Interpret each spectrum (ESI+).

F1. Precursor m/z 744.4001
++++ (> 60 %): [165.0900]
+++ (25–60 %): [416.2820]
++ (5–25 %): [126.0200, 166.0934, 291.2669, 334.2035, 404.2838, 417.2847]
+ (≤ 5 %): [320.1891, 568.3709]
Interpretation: Likely formula C37H61NO12S ([M+H]+, ion C37H62NO12S+). Confidence 0.89. Retention 364 s.
Ranked candidates for C37H61NO12S [M+H]+: Cc1c(C)c2c(c(C)c1OC1OC(C(=O)O)C(O)C(O)C1O)CCC(C)(CCCC(C)CCCC(C)CCCC(C)C(=O)NCCS(=O)(=O)O)O2 (in silico), p=0.21; something else, p=0.79

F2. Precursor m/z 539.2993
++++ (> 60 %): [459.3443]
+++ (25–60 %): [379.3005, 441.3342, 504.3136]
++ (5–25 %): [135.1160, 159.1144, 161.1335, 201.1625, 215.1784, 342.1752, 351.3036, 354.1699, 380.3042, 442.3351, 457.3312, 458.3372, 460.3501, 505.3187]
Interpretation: Composition C27H48NaO7S+; not identified further. This ion alone may not settle the call. Retention 328 s.

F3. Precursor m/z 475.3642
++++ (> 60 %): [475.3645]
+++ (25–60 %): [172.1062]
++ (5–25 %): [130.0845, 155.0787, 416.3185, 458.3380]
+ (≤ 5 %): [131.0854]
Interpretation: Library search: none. Formula: undetermined. Small ions: 172.1062 C7H14N3O2+, 131.0854 C10H11+. Retention 392 s.

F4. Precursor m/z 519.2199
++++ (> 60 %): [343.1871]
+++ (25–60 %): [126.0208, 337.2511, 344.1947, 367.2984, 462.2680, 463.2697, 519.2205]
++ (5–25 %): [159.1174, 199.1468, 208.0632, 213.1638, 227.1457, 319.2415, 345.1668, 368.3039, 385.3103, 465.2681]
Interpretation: Ion formula probably C25H36NaO10+. Retention 282 s.

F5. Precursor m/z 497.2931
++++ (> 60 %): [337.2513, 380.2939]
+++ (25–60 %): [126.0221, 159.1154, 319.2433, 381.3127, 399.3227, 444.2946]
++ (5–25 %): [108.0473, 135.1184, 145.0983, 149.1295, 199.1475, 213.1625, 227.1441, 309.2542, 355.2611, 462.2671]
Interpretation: Ion formula probably C27H45O6S+. Retention 278 s.

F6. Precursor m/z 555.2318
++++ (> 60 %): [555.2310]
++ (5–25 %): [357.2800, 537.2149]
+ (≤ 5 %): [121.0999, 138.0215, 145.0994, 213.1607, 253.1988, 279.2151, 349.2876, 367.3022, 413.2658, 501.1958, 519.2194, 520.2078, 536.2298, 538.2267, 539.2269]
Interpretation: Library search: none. Formula: undetermined. Losses from the precursor: 3 H2O to 501.1958. Small ions: 145.0994 C11H13+, 121.0999 C9H13+. Retention 285 s.

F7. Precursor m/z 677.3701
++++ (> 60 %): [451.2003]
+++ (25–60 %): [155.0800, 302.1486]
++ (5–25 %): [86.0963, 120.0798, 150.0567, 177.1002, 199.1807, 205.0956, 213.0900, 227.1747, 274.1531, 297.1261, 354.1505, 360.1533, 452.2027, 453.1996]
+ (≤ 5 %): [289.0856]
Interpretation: Likely formula C33H52N6O7S ([M+H]+, ion C33H53N6O7S+). Confidence 0.90. Retention 242 s.

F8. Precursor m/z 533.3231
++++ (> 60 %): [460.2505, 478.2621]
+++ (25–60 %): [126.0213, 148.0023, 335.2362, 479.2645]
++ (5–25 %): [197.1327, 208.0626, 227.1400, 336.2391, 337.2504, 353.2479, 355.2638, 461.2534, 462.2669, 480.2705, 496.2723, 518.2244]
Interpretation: Composition C26H49N2O7S+; not identified further. A better scan would help confirm this. Retention 242 s.

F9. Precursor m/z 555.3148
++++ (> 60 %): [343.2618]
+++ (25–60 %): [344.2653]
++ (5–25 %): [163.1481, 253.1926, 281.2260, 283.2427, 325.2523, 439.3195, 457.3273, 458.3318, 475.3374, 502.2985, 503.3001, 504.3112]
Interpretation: [M+H]+ of C29H46O10; a weak lead is CC(CC(=O)O)C1CCC2C3C(O)CC4CC(OC5OC(C(=O)O)C(O)C(O)C5O)CCC4(C)C3CCC12C or something close to it. This ion alone may not settle the call. Confidence 0.61. Retention 301 s.

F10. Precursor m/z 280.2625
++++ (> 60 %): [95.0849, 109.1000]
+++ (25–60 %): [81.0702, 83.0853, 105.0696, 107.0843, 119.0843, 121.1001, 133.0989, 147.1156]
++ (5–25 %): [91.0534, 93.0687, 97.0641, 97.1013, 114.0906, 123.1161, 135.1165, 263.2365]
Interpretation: Tentatively the lipid FA 18:2 amide (C18H33NO, [M+H]+). Confidence 0.65. Retention 450 s.

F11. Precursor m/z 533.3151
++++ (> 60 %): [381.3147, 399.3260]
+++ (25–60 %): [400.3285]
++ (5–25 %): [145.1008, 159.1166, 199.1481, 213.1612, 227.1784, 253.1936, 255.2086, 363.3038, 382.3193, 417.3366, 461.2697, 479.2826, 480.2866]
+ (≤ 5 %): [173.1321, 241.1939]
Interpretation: [M+H]+ of C27H48O8S; a weak lead is CC(CCCC(CO)CO)C1CCC2C3C(O)CC4CC(OS(=O)(=O)O)CCC4(C)C3CC(O)C12C or something close to it. Confidence 0.52. Retention 297 s.
Ranked candidates for C27H48O8S [M+H]+: 5b-Cyprinol sulfate, CC(CCCC(CO)COS(=O)(=O)O)C1CCC2C3C(O)CC4CC(O)CCC4(C)C3CC(O)C12C, p=0.25; CC(CCCC(CO)CO)C1CCC2C3C(O)CC4CC(OS(=O)(=O)O)CCC4(C)C3CC(O)C12C, p=0.09; CC(CO)C(CCC(C)C1CCC2C3C(O)CC4CC(O)CCC4(C)C3CC(O)C12C)OS(=O)(=O)O (in silico), p=0.03; something else, p=0.63

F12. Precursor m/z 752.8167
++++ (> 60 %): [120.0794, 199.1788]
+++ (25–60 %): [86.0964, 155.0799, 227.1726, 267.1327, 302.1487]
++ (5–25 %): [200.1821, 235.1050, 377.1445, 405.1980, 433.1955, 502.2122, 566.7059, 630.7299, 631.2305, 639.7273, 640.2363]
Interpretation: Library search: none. Formula: undetermined. Small ions: 86.0964 C5H12N+. Commonly read as 86.0964 (leucine or isoleucine immonium), though other structures fit. Retention 231 s.

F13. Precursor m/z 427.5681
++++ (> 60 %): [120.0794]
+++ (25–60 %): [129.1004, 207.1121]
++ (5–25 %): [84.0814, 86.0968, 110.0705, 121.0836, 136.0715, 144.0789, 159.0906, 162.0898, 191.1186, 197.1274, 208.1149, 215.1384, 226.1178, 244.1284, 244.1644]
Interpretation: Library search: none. Formula: undetermined. Small ions: 159.0906 C10H11N2+, 110.0705 C5H8N3+. Retention 226 s.

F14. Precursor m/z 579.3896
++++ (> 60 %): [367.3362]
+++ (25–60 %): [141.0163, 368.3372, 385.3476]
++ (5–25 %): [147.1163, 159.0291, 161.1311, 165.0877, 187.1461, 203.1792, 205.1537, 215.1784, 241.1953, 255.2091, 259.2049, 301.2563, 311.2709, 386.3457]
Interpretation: Ion formula probably C33H55O8+. This spectrum alone may not be enough to confirm it. Retention 405 s.

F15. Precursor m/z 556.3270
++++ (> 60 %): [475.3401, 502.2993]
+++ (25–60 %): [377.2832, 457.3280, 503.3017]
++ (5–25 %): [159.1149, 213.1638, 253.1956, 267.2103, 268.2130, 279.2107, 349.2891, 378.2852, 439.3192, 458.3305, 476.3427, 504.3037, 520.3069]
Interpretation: Ion formula probably C29H50NO7S+. A better scan would help confirm this. Confidence 0.82. Retention 297 s.

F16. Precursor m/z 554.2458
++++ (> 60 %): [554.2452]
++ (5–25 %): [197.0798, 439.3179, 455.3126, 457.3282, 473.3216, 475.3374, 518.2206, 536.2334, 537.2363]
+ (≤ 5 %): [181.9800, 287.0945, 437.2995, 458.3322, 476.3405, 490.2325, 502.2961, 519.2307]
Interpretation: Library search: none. Formula: undetermined. Losses from the precursor: H2O to 536.2334, 2 H2O to 518.2206. Retention 276 s.

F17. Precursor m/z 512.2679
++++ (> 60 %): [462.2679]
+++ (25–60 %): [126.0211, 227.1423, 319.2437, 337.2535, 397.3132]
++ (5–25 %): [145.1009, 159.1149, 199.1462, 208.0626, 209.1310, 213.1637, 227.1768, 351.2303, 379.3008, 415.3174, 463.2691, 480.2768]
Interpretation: Ion formula probably C26H42NO7S+. Confidence 0.59. Retention 270 s.

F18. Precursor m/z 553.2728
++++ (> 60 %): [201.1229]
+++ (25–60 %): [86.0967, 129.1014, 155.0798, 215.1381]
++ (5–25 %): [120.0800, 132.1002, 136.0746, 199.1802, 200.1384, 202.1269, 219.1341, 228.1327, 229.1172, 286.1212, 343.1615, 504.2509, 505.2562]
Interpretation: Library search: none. Formula: undetermined. Small ions: 129.1014 C6H13N2O+, 86.0967 C5H12N+. Commonly read as 86.0967 (leucine or isoleucine immonium), though other structures fit. Retention 218 s.

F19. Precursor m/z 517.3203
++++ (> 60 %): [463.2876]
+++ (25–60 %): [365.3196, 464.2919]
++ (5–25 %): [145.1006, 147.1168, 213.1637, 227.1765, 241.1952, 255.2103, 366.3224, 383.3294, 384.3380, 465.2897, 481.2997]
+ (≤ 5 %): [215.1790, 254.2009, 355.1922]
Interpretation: Likely formula C27H48O7S ([M+H]+, ion C27H49O7S+). Retention 329 s.

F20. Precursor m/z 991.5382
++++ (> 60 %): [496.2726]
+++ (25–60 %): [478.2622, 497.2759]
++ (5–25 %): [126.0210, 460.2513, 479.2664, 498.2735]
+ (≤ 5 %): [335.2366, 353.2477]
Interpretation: Likely formula C26H41NO6S ([2M+H]+, ion C52H83N2O12S2+). This ion alone may not settle the call. Confidence 0.81. Retention 249 s.

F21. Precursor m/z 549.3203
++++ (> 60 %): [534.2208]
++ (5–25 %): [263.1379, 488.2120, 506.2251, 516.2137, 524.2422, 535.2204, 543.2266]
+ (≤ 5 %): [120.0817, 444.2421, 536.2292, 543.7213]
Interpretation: Composition C26H49N2O8S+; not identified further. A better scan would help confirm this. Some main peaks are unassigned, so the spectrum may be mixed. Retention 248 s.

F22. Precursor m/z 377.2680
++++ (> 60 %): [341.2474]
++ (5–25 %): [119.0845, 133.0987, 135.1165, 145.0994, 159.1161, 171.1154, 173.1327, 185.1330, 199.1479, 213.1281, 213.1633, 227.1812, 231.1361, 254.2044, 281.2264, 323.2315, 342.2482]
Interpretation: Composition C23H37O4+; not identified further. This ion alone may not settle the call. Retention 292 s.

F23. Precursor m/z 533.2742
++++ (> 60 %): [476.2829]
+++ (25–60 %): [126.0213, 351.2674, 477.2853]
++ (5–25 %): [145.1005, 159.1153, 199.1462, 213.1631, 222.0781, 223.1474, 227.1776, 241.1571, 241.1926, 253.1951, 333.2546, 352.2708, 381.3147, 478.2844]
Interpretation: Ion formula probably C27H42NaO9+. A better scan would help confirm this. Some main peaks are unassigned, so the spectrum may be mixed. Retention 279 s.

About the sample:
Organism: Mus musculus
Mass spectrometer: impact
Preparation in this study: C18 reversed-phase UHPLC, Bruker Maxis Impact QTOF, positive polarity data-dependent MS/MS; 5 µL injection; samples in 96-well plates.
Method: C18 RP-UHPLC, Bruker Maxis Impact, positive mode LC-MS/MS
